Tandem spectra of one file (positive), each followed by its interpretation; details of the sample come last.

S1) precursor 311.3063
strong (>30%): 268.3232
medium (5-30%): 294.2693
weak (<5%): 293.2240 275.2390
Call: Ion formula probably C19H39N2O+. A better scan would help confirm this. Much of the strong signal is not assigned to this ion. It comes off at 11.9 min.

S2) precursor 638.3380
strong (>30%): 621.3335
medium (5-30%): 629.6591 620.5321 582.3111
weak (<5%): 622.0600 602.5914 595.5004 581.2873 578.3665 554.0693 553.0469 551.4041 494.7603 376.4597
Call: Ion formula probably C33H54NO7P2+. This ion alone may not settle the call. It comes off at 12.0 min.

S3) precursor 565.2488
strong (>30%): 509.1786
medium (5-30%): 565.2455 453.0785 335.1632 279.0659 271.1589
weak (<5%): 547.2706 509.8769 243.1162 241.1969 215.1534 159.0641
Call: Unknown. It comes off at 12.0 min.

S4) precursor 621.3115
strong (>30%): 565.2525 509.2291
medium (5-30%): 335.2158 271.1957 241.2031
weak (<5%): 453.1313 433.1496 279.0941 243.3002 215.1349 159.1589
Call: Ion formula C33H51O7P2+; adduct and structure open. A better scan would help confirm this. It comes off at 12.1 min.

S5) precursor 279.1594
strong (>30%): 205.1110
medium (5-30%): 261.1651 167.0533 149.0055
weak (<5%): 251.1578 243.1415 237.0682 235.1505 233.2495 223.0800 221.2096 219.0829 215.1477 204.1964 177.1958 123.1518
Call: Ion formula C16H23O4+; adduct and structure open. A better scan would help confirm this. Much of the strong signal is not assigned to this ion. It comes off at 12.1 min.

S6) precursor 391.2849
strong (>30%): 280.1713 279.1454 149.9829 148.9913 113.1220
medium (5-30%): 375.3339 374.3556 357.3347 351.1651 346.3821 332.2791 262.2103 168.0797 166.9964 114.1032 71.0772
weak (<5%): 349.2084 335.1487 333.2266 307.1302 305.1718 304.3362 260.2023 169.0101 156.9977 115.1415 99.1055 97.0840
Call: Ion formula probably C24H39O4+. A better scan would help confirm this. Much of the strong signal is not assigned to this ion. It comes off at 12.3 min.

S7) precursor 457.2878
strong (>30%): 401.2249 [C24H34O3P+ loss of C4H8]
medium (5-30%): 345.1413
weak (<5%): 440.1985 439.2887 438.4829 401.8837 398.8587 397.1678 325.1391
Call: Ion formula probably C28H42O3P+. A better scan would help confirm this. (p = 0.69). It comes off at 12.3 min.
Chance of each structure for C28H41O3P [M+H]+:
CC(C)(C)c1cc(C(C)(C)C)c2op(O)oc3c(C(C)(C)C)cc(C(C)(C)C)cc3c2c1: 0.17
other: 0.83

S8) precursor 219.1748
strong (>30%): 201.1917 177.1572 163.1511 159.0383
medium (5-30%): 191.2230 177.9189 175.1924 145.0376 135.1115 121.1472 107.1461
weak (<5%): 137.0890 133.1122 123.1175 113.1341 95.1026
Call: Ion formula C15H23O+; adduct and structure open. A better scan would help confirm this. It comes off at 12.4 min.

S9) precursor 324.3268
strong (>30%): 324.3268 [C21H42NO+ precursor]
medium (5-30%): 307.3004 [C21H39O+ loss of NH3] 289.2899 [C21H37+ loss of H2O + NH3] 163.1486 [C12H19+ loss of C9H23NO] 156.1387 [C9H18NO+ loss of C12H24] 149.1329 [C11H17+ loss of C10H25NO] 142.1230 [C8H16NO+ loss of C13H26] 135.1172 [C10H15+ loss of C11H27NO] 128.1073 [C7H14NO+ loss of C14H28] 123.1171 [C9H15+] 121.1014 [C9H13+] 114.0915 [C6H12NO+] 111.1170 [C8H15+] 109.1013 [C8H13+] 97.1012 [C7H13+] 95.0855 [C7H11+]
weak (<5%): 226.2174 [C14H28NO+ loss of C7H14] 212.2014 [C13H26NO+ loss of C8H16] 198.1859 [C12H24NO+ loss of C9H18] 184.1700 [C11H22NO+ loss of C10H20] 177.1644 [C13H21+ loss of C8H21NO] 170.1545 [C10H20NO+ loss of C11H22] 153.1278 [C10H17O+ loss of C11H25N] 139.1120 [C9H15O+ loss of C12H27N] 125.1327 [C9H17+ loss of C12H25NO] 125.0964 [C8H13O+ loss of C13H29N] 111.0807 [C7H11O+] 100.0757 [C5H10NO+]
Call: Probably FA 21:1 amide, C21H41NO, as [M+H]+. (p = 0.73). It comes off at 12.5 min.

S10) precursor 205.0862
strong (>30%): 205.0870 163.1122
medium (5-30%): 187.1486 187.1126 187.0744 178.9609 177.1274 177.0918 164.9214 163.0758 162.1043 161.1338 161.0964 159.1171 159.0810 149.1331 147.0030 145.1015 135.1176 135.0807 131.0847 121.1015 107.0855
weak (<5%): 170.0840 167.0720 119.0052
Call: Ion formula probably C12H13O3+. A better scan would help confirm this. It comes off at 12.7 min.

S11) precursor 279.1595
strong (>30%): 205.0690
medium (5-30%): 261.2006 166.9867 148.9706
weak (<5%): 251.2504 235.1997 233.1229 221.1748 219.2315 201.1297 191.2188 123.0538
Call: Ion formula C16H23O4+; adduct and structure open. A better scan would help confirm this. Much of the strong signal is not assigned to this ion. It comes off at 12.8 min.

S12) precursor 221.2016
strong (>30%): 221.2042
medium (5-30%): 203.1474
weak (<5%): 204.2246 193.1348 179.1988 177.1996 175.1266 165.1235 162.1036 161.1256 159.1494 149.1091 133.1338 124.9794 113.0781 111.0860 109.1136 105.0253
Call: No confident match or formula. It comes off at 12.9 min.

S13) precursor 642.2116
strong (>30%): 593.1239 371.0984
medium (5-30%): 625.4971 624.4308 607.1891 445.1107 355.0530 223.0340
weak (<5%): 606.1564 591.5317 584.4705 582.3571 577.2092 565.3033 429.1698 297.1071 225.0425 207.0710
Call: Reads as siloxane background ion. A better scan would help confirm this. (p = 0.93). It comes off at 12.9 min.

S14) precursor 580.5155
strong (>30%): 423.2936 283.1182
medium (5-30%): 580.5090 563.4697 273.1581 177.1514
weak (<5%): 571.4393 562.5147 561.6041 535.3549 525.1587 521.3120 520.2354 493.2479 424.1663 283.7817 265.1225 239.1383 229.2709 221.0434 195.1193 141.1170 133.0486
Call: Ion formula probably C32H70NO7+. A better scan would help confirm this. Much of the strong signal is not assigned to this ion. It comes off at 13.2 min.

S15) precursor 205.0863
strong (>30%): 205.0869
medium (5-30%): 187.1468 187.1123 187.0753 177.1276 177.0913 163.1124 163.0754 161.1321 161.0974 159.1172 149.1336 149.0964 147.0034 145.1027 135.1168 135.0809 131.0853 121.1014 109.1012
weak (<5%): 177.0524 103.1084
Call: Ion formula probably C12H13O3+. A better scan would help confirm this. It comes off at 13.3 min.

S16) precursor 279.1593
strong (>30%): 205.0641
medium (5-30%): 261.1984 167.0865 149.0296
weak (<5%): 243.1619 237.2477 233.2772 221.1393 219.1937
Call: Ion formula C16H23O4+; adduct and structure open. A better scan would help confirm this. Much of the strong signal is not assigned to this ion. It comes off at 13.5 min.

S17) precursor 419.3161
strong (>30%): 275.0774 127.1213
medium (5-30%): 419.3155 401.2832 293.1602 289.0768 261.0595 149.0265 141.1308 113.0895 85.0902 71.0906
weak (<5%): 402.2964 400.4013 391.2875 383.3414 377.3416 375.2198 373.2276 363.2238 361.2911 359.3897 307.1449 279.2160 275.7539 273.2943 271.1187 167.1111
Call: Ion formula C26H43O4+; adduct and structure open. A better scan would help confirm this. Much of the strong signal is not assigned to this ion. It comes off at 13.5 min.

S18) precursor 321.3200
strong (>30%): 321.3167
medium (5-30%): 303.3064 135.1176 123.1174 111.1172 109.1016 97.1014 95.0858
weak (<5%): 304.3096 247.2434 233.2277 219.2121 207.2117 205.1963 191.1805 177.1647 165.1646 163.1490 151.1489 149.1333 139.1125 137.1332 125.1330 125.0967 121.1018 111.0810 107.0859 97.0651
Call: Low-mass fragments fit 121.1018 C9H13+, 111.1172 C8H15+, 111.0810 C7H11O+, 109.1016 C8H13+, 107.0859 C8H11+, 97.1014 C7H13+, 97.0651 C6H9O+, 95.0858 C7H11+. It comes off at 13.6 min.

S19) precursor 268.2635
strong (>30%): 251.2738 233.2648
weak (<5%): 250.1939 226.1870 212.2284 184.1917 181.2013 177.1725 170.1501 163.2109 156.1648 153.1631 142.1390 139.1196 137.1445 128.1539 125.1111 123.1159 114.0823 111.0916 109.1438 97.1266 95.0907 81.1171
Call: Ion formula C17H34NO+; adduct and structure open. A better scan would help confirm this. Much of the strong signal is not assigned to this ion. It comes off at 13.7 min.

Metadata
Mass spectrometer: LTQ Velos ETD
Preparation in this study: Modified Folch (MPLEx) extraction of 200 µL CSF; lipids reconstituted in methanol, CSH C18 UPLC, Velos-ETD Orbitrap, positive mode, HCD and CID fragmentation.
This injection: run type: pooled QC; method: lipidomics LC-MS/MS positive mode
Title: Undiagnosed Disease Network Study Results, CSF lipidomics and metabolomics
